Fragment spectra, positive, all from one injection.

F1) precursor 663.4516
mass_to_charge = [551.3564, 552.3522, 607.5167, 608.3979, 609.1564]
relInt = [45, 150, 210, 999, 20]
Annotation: Likely Tris(2,4-di-tert-butylphenyl)phosphate, CC(C)(C)c1ccc(OP(=O)(Oc2ccc(C(C)(C)C)cc2C(C)(C)C)Oc2ccc(C(C)(C)C)cc2C(C)(C)C)c(C(C)(C)C)c1 (C42H63O4P, [M+H]+). Class: Organic phosphoric acids and derivatives. A better scan would help confirm this. Estimated probability 0.78. tR 1267 s.
Possible structures for C42H63O4P [M+H]+ (probability): Tris(2,4-di-tert-butylphenyl)phosphate, CC(C)(C)c1ccc(OP(=O)(Oc2ccc(C(C)(C)C)cc2C(C)(C)C)Oc2ccc(C(C)(C)C)cc2C(C)(C)C)c(C(C)(C)C)c1, p=0.78; not listed, p=0.22
Fragment ions: 608.3979 = C38H57O4P+•

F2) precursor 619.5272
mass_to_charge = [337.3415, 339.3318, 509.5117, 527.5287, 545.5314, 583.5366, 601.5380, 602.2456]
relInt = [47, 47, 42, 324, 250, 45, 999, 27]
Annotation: Reads as inorganic or metal-containing ion. Estimated probability 0.80. tR 1344 s.

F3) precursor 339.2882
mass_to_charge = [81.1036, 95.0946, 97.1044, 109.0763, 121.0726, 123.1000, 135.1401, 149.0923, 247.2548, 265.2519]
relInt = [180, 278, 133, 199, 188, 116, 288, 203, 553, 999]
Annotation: C21H39O3+; most likely C21H38O3 as [M+H]+. No structure assigned. Some main peaks are unassigned, so the spectrum may be mixed. tR 1345 s.

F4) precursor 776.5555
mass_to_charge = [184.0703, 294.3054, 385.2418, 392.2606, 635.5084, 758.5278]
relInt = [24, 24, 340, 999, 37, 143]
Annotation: Tentative composition C45H79NO7P+. Class: Glycerophospholipids. A better scan would help confirm this. Estimated probability 0.83. tR 1290 s.

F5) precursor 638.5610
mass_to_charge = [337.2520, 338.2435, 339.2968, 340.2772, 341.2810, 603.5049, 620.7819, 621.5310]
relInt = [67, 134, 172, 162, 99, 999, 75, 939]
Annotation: Tentative composition C39H74NO5+. The selected precursor is its M+2 isotope peak. tR 1346 s.

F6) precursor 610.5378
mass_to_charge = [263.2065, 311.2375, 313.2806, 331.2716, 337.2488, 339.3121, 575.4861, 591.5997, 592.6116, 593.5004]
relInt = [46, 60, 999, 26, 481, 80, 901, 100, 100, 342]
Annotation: Tentative composition C37H72NO5+. Some main peaks are unassigned, so the spectrum may be mixed. tR 1338 s.

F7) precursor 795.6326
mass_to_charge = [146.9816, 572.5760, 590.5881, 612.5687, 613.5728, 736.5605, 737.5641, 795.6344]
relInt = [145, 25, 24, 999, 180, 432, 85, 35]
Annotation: C44H89N2NaO6P+; most likely C44H89N2O6P as [M+Na]+. No structure assigned. Class: Sphingolipids. Estimated probability 0.78. tR 1359 s.
Fragment ions: 146.9816 = C2H5NaO4P+; 736.5605 = C41H80NNaO6P+; 795.6344 = C44H89N2NaO6P+ precursor

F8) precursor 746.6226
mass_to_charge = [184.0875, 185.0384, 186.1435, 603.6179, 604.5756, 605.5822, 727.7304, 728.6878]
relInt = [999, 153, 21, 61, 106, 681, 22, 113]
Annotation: Tentative composition C42H86N2O6P+. The selected precursor is its M+1 isotope peak. Estimated probability 0.59. tR 1271 s.

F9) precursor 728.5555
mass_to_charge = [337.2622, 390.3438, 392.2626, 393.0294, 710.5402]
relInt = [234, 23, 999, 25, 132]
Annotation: Tentative composition C41H79NO7P+. tR 1320 s.

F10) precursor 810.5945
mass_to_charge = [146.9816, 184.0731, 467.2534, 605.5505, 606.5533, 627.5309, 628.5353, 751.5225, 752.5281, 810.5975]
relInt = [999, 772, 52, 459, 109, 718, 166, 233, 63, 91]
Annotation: The ion is C44H86NNaO8P+. A better scan would help confirm this. Estimated probability 0.91. tR 1315 s.
Fragment ions: 146.9816 = C2H5NaO4P+; 467.2534 = C23H41NaO6P+; 605.5505 = C39H73O4+; 751.5225 = C41H77NaO8P+; 810.5975 = C44H86NNaO8P+ precursor

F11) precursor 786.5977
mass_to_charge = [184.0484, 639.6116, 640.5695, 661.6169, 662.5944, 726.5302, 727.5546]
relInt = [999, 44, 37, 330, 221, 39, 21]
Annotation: Tentative composition C44H85NO8P+. Class: Glycerophospholipids. Estimated probability 0.85. tR 1297 s.

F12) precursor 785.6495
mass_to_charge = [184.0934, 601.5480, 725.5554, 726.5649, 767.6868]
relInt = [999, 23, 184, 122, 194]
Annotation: Tentative composition C45H90N2O6P+. tR 1312 s.

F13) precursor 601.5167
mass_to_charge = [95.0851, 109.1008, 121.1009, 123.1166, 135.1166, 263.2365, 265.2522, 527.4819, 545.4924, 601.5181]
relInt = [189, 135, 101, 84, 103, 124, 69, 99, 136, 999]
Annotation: Tentative composition C39H69O4+. Estimated probability 0.85. tR 1351 s.
Fragment ions: 95.0851 = C7H11+; 109.1008 = C8H13+; 121.1009 = C9H13+; 123.1166 = C9H15+; 135.1166 = C10H15+; 263.2365 = C18H31O+; 265.2522 = C18H33O+; 527.4819 = C36H63O2+; 545.4924 = C36H65O3+; 601.5181 = C39H69O4+ precursor

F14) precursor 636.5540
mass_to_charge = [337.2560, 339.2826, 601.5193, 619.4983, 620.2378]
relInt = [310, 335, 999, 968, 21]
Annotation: C39H74NO5+; most likely C39H70O5 as [M+NH4]+. No structure assigned. Some main peaks are unassigned, so the spectrum may be mixed. tR 1342 s.

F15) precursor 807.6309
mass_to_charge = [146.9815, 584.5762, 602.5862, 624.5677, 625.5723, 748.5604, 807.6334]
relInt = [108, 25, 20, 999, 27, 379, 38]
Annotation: Tentatively the lipid SM 40:2;O2 (C45H89N2O6P, [M+Na]+). Estimated probability 0.51. tR 1334 s.
Fragment ions: 146.9815 = C2H5NaO4P+; 748.5604 = C42H80NNaO6P+; 807.6334 = C45H89N2NaO6P+ precursor

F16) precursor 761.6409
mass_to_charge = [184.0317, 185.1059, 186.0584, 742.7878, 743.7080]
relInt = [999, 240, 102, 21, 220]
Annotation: Tentative composition C43H88N2O6P+. The selected precursor is its M+2 isotope peak. tR 1327 s.

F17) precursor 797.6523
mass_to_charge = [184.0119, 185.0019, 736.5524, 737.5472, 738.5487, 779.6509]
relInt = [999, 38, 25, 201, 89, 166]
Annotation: Tentatively the lipid SM 41:3;O2 (C46H89N2O6P, [M+H]+). A better scan would help confirm this. Estimated probability 0.66. tR 1292 s.

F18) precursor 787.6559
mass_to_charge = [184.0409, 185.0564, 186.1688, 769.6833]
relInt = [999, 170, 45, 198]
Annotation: Tentative composition C45H90N2O6P+. The selected precursor is its M+2 isotope peak. tR 1314 s.

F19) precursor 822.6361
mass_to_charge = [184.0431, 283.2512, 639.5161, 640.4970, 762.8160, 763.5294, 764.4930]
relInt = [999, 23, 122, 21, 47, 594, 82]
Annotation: Tentative composition C48H89NO7P+. A better scan would help confirm this. Estimated probability 0.68. tR 1295 s.

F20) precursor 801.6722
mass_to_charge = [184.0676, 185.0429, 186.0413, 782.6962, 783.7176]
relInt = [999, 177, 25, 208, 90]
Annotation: Tentative composition C46H92N2O6P+. The selected precursor is its M+2 isotope peak. tR 1352 s.

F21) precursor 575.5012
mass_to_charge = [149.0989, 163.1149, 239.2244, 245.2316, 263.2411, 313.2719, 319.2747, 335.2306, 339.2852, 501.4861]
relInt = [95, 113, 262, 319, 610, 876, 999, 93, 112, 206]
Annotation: Tentative composition C37H67O4+. Some main peaks are unassigned, so the spectrum may be mixed. tR 1339 s.

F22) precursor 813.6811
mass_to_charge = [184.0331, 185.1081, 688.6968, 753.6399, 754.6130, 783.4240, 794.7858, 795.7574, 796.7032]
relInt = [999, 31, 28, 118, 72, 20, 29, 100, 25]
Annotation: The ion is C47H94N2O6P+. A better scan would help confirm this. Some main peaks are unassigned, so the spectrum may be mixed. tR 1363 s.

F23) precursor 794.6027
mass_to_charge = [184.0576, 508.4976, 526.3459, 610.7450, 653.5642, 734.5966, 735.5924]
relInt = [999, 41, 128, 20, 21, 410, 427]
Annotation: Tentative composition C46H85NO7P+. A better scan would help confirm this. tR 1290 s.

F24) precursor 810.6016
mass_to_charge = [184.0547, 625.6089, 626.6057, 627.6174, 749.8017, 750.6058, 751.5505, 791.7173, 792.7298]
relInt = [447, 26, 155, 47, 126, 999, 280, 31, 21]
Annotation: The ion is C46H85NO8P+. A better scan would help confirm this. tR 1259 s.

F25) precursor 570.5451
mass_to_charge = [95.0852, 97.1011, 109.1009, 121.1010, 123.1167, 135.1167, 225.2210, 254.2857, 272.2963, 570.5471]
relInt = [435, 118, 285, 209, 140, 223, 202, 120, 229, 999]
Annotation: Tentative composition C35H72NO4+. A better scan would help confirm this. Estimated probability 0.56. tR 1354 s.
Fragment ions: 95.0852 = C7H11+; 97.1011 = C7H13+; 109.1009 = C8H13+; 121.1010 = C9H13+; 123.1167 = C9H15+; 135.1167 = C10H15+; 225.2210 = C15H29O+; 570.5471 = C35H72NO4+ precursor

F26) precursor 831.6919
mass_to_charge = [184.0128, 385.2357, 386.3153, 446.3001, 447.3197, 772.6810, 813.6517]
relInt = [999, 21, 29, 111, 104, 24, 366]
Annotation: Tentative composition C47H96N2O7P+. A better scan would help confirm this. Estimated probability 0.81. tR 1356 s.
Fragment ions: 447.3197 = C26H43N2O4+

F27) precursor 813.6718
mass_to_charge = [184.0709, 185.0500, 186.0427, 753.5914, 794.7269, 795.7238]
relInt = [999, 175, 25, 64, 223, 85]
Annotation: Tentative composition C47H92N2O6P+. The selected precursor is its M+2 isotope peak. tR 1324 s.

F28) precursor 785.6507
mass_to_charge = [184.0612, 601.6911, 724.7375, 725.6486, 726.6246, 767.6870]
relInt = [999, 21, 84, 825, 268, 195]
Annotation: Likely the lipid SM 40:2;O2 (C45H89N2O6P, [M+H]+). Estimated probability 0.77. tR 1350 s.

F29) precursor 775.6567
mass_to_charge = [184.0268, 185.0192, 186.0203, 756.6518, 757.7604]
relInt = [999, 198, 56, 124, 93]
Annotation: Tentative composition C44H90N2O6P+. The selected precursor is its M+2 isotope peak. tR 1358 s.

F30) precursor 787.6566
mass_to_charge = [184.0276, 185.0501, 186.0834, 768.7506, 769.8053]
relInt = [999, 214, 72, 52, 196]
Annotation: Tentative composition C45H90N2O6P+. The selected precursor is its M+2 isotope peak. Estimated probability 0.73. tR 1337 s.

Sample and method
Species: Homo sapiens
Acquired on: LTQ Velos ETD
Clinical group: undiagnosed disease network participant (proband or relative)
Method: LC-MS/MS lipidomics positive mode
Material: blood plasma
Study: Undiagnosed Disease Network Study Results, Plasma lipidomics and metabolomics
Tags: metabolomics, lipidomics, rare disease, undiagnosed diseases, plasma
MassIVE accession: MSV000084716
